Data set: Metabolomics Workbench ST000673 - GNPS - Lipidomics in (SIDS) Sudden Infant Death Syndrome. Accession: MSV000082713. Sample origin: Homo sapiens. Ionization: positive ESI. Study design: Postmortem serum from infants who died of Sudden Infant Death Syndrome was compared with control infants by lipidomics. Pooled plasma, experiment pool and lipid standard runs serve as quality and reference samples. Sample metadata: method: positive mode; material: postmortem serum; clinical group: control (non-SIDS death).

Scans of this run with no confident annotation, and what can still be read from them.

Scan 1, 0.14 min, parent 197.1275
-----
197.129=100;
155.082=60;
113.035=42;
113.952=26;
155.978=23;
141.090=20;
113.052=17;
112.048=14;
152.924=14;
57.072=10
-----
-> Main product ions: 155.082 C7H11N2O2+, 141.090 C8H13O2+, 113.035 C4H5N2O2+. Ion C10H17N2O2+, likely [M+H]+ of C10H16N2O2; structure open.

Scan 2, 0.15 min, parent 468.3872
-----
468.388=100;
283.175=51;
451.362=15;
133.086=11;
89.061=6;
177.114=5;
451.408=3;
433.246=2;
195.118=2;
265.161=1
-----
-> [M+NH4]+ of C24H50O7; a weak lead is Hexaethylene glycol monododecyl ether, CCCCCCCCCCCCOCCOCCOCCOCCOCCOCCO or something close to it. Class: Organooxygen compounds. Estimated probability 0.51.
Structure candidates for C24H50O7 [M+NH4]+, most likely first: Hexaethylene glycol monododecyl ether, CCCCCCCCCCCCOCCOCCOCCOCCOCCOCCO: 27%; CCCCCCCCCCC(C)OCCOCCOCCOCCOCCOCCO (in silico): 4%; CCCCCCCC(CCCC)OCCOCCOCCOCCOCCOCCO: 3%; none of these: 66%

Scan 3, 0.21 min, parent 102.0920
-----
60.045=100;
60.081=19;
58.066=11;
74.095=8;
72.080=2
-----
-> Formula candidates: C5H12NO+ (100% of fragment height). Mass differences fit C2H2O to 60.081, C3H6 to 60.045. By mass alone: 60.081 C3H10N+, 60.045 C2H6NO+, 58.066 C3H8N+.

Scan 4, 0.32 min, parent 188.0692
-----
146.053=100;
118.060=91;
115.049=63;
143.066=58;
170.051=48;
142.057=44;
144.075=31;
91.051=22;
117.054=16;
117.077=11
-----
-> Unassigned.

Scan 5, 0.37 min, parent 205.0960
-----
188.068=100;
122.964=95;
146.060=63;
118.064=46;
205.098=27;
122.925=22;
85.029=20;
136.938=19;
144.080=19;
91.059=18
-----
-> Ion C11H13N2O2+, likely [M+H]+ of C11H12N2O2; structure open.

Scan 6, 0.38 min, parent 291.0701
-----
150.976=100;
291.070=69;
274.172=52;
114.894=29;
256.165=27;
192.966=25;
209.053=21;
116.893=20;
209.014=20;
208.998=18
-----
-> Ion formula C10H12N4NaO5+; adduct and structure open. This ion alone may not settle the call.

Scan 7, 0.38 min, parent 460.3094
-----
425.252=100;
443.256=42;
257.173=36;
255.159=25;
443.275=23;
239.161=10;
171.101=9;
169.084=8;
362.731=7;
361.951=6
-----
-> Tentative composition C20H46NO10+. This spectrum alone may not be enough to confirm it. Some main peaks are unassigned, so the spectrum may be mixed.

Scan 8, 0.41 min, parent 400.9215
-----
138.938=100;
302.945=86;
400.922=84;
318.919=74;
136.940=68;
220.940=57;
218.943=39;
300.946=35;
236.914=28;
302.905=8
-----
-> Reads as inorganic or metal-containing ion. Estimated probability 0.80.

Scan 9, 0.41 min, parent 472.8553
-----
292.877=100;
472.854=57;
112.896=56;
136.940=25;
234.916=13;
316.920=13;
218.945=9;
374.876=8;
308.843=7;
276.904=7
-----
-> Reads as inorganic or metal-containing ion. Estimated probability 0.80.

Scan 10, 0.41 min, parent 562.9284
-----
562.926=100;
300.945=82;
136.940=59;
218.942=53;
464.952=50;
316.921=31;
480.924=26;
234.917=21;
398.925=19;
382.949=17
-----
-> Reads as inorganic or metal-containing ion. Estimated probability 0.80.

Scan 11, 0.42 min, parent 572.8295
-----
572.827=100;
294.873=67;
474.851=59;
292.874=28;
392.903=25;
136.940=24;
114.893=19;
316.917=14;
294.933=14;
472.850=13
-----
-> Reads as inorganic or metal-containing ion. Estimated probability 0.80.

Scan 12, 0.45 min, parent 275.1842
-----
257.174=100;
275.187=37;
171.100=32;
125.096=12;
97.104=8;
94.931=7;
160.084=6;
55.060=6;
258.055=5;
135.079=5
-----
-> Tentative composition C14H27O5+. This ion alone may not settle the call. Estimated probability 0.71.

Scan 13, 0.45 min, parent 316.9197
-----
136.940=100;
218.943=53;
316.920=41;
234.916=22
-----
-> Likely salt cluster ion: C4H9O8PNaK2+. Estimated probability 0.97.

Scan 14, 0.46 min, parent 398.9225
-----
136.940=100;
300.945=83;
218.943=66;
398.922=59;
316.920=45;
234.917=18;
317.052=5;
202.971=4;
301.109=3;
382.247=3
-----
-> Reads as inorganic or metal-containing ion. Estimated probability 0.80.

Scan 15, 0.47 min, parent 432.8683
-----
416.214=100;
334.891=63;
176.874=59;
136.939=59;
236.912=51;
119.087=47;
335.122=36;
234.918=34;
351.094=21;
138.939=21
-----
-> Reads as inorganic or metal-containing ion. A better scan would help confirm this. Estimated probability 0.72.

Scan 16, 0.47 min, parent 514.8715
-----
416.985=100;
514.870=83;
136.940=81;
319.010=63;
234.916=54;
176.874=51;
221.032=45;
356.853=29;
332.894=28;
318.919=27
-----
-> Reads as inorganic or metal-containing ion. Estimated probability 0.80.

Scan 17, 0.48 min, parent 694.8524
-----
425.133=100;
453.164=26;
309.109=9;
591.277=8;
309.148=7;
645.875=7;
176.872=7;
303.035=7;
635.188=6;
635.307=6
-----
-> Reads as inorganic or metal-containing ion. A better scan would help confirm this. Estimated probability 0.52.

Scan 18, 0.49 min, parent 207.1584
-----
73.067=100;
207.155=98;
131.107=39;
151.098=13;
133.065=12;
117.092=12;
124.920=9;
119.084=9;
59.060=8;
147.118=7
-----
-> By mass alone: 117.092 C6H13O2+, 59.060 C2H7N2+.

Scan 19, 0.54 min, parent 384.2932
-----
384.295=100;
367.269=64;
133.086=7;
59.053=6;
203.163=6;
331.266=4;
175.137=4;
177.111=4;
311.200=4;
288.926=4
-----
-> Mass differences fit NH3 to 367.269.

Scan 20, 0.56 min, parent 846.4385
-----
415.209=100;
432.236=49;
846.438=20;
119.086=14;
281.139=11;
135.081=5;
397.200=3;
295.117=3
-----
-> By mass alone: 135.081 C9H11O+, 119.086 C9H11+.

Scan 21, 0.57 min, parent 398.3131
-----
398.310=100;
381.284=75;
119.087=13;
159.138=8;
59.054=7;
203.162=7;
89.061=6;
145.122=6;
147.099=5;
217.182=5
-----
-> Assigned ions: 381.284 C19H41O7+, 159.138 C9H19O2+, 119.087 C9H11+, 89.061 C4H9O2+. Ion C19H44NO7+, likely [M+NH4]+ of C19H40O7; structure open. Estimated probability 0.75.
Structure candidates for C19H40O7 [M+NH4]+, most likely first: CCCCOCCOCCOCCOCCOCCOCCOCCC: 11%; CCCCCCOCCOCCOCCOCCOCCOCCOC: 9%; none of these: 80%

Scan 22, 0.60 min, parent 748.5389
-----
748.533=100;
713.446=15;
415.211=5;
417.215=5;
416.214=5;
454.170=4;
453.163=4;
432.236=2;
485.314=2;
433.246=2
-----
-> Not annotated.

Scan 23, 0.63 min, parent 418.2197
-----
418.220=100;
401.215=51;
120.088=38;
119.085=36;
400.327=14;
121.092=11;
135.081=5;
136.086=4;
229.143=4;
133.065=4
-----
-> By mass alone: 135.081 C9H11O+, 119.085 C9H11+.

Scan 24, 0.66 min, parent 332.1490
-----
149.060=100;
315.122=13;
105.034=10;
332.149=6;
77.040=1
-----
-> Peaks explained: 315.122 C18H19O5+, 149.060 C9H9O2+. [M+NH4]+ of C18H18O5, probably Diethylene glycol dibenzoate, O=C(OCCOCCOC(=O)c1ccccc1)c1ccccc1. Class: Benzene and substituted derivatives. Estimated probability 0.87.
Structure candidates for C18H18O5 [M+NH4]+, most likely first: Diethylene glycol dibenzoate, O=C(OCCOCCOC(=O)c1ccccc1)c1ccccc1: 87%; none of these: 13%

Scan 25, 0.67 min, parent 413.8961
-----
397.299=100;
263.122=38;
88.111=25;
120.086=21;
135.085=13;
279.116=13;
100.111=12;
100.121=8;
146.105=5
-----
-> By mass alone: 100.111 C6H14N+, 88.111 C5H14N+.

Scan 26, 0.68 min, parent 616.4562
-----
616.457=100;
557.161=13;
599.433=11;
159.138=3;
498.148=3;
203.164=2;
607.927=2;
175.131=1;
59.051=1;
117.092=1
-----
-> Mass differences fit NH3 to 599.433. By mass alone: 117.092 C6H13O2+.

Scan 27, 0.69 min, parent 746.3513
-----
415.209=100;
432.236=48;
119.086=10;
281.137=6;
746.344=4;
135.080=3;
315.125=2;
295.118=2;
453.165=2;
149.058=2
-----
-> Formula candidates: C42H52NO11+ (96% of fragment height). By mass alone: 119.086 C9H11+.

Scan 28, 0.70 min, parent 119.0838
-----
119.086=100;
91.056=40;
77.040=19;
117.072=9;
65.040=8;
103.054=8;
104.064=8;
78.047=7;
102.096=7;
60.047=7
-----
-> By mass alone: 103.054 C8H7+.

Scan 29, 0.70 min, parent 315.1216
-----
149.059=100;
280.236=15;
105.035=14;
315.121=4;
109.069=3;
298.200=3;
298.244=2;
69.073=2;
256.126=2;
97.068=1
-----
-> Assigned ions: 149.059 C9H9O2+, 105.035 C7H5O+. [M+H]+ of C18H18O5, probably Diethylene glycol dibenzoate, O=C(OCCOCCOC(=O)c1ccccc1)c1ccccc1. Class: Benzene and substituted derivatives. Estimated probability 0.87.
Structure candidates for C18H18O5 [M+H]+, most likely first: Diethylene glycol dibenzoate, O=C(OCCOCCOC(=O)c1ccccc1)c1ccccc1: 87%; none of these: 13%

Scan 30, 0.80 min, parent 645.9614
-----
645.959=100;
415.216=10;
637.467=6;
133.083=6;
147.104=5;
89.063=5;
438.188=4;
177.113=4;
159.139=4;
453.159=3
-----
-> By mass alone: 159.139 C9H19O2+.

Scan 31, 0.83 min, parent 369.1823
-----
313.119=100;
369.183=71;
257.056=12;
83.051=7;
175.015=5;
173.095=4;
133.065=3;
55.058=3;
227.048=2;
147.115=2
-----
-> Peaks explained: 313.119 C17H17N2O4+, 257.056 C13H9N2O4+. Tentative composition C21H25N2O4+. Estimated probability 0.73.

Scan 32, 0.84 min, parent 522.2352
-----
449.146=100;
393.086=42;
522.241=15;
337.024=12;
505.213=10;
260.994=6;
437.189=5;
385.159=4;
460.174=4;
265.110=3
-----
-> Formula candidates: C23H40NO10S+ (86% of fragment height).

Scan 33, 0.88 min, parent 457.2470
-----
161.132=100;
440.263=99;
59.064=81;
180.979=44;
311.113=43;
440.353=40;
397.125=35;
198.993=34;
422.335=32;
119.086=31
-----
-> By mass alone: 161.132 C12H17+, 119.086 C9H11+.

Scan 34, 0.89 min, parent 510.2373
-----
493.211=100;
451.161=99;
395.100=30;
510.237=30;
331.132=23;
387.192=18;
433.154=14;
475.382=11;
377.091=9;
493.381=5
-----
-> Ion C22H42NO8P2+, likely [M+NH4]+ of C22H38O8P2; structure open. A better scan would help confirm this. Estimated probability 0.72.
